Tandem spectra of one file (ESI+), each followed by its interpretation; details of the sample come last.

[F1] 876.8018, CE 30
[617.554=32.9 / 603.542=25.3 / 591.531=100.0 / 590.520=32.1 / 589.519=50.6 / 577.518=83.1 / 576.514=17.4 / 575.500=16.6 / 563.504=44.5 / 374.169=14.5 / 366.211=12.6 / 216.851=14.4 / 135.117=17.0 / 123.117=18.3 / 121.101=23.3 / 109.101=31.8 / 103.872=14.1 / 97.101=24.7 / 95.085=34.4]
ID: Ion formula C55H106NO6+; adduct and structure open. Likely class: Glycerolipids. (p = 1.00). Elutes at 22.3 min.
Assigned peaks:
- 95.085 C7H11+
- 97.101 C7H13+
- 109.101 C8H13+
- 121.101 C9H13+
- 123.117 C9H15+
- 135.117 C10H15+
- 563.504 C36H67O4+
- 577.518 C37H69O4+
- 589.519 C38H69O4+

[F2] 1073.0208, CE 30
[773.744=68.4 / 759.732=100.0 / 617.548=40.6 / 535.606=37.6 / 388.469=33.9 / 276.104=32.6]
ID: Ion formula C69H134NO6+; adduct and structure open. Elutes at 22.3 min.

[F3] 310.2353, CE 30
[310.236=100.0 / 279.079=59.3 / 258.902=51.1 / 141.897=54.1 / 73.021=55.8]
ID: Ion formula C16H33NNaO3+; adduct and structure open. Another ion of the same compound would help confirm this. Much of the strong signal is not assigned to this ion. Elutes at 22.3 min.

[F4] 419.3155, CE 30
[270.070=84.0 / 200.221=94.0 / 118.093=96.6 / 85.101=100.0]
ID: Ion formula probably C26H43O4+. Much of the strong signal is not assigned to this ion. Elutes at 22.3 min.

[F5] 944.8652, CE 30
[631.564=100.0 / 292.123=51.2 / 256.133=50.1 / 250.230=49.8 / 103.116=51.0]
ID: Ion formula probably C60H114NO6+. This scan alone may not settle the call. Elutes at 22.3 min.

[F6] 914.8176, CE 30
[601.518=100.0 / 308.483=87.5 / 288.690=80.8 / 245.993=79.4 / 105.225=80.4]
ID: Ion C58H108NO6+, likely [M+NH4]+ of C58H104O6; structure open. Much of the strong signal is not assigned to this ion. Elutes at 22.3 min.

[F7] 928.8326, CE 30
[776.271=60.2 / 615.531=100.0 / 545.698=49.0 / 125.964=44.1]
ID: Ion formula C59H110NO6+; adduct and structure open. Elutes at 22.3 min.

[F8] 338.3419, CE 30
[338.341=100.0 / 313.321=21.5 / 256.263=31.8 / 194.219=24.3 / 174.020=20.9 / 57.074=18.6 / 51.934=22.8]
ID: Ion formula probably C22H44NO+. Elutes at 22.3 min.

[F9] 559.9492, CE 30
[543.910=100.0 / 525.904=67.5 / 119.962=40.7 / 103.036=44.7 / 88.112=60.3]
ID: Likely inorganic or metal-containing ion. (p = 0.65). Elutes at 22.3 min.

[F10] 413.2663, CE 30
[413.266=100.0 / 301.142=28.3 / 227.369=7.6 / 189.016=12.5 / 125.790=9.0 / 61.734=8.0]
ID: Ion formula probably C24H38NaO4+. This scan alone may not settle the call. Elutes at 22.4 min.

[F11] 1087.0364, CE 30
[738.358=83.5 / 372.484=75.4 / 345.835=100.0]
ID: Ion formula probably C70H136NO6+. This scan alone may not settle the call. Much of the strong signal is not assigned to this ion. Elutes at 22.4 min.

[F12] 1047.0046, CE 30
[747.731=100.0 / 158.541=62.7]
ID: Ion formula probably C67H132NO6+. This scan alone may not settle the call. Elutes at 22.4 min.

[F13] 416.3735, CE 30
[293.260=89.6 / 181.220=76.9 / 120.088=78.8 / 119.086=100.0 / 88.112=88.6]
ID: Ion formula probably C24H50NO4+. Much of the strong signal is not assigned to this ion. The spectrum may be mixed. Elutes at 22.4 min.

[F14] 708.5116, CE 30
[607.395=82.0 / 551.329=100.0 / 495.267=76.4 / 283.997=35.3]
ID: Ion formula probably C49H67NNaO+. This scan alone may not settle the call. Elutes at 22.4 min.

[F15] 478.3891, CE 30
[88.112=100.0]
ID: Ion formula C29H52NO4+; adduct and structure open. Likely class: Steroids and steroid derivatives. This scan alone may not settle the call. (p = 0.92). Elutes at 22.4 min.
Assigned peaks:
- 88.112 C5H14N+

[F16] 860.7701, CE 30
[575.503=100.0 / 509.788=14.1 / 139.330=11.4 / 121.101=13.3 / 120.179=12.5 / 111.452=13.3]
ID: Ion C54H102NO6+, likely [M+NH4]+ of C54H98O6; structure open. (p = 0.72). Elutes at 22.4 min.
Assigned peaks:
- 121.101 C9H13+
- 575.503 C37H67O4+

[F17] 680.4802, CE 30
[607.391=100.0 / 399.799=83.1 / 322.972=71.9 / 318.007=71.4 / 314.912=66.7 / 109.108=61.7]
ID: Ion formula probably C42H67NO4P+. This scan alone may not settle the call. Much of the strong signal is not assigned to this ion. Elutes at 22.4 min.

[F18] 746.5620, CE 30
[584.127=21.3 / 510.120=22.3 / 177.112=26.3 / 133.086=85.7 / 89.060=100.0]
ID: Ion C37H80NO13+, likely [M+NH4]+ of C37H76O13; structure open. (p = 0.72). Elutes at 22.4 min.
Assigned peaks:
- 89.060 C4H9O2+
- 133.086 C6H13O3+
- 177.112 C8H17O4+
Ranked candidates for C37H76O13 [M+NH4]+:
- CCCCCCCCCCCCCOCCOCCOCCOCCOCCOCCOCCOCCOCCOCCOCCOCCO 0.18
- other 0.82

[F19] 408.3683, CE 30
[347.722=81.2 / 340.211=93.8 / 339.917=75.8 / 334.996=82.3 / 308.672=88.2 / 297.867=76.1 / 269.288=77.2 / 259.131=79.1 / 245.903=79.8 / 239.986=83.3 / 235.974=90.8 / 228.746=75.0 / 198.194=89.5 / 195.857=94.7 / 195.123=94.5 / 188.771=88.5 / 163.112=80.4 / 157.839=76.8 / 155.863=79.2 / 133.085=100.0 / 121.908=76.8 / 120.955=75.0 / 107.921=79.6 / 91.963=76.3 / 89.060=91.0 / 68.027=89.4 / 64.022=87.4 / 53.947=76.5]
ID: Ion formula probably C22H50NO5+. This scan alone may not settle the call. Much of the strong signal is not assigned to this ion. Elutes at 22.4 min.

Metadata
Organism: Caenorhabditis elegans
Instrument: Thermo Orbitrap ID-X Tribrid
Material: whole worms (day 1 adults)
Medium: NGM plates with OP50, 51 mM NaCl
Time: day 1 adult
Method: positive mode lipidomics, C18
Genotype: wild type
Run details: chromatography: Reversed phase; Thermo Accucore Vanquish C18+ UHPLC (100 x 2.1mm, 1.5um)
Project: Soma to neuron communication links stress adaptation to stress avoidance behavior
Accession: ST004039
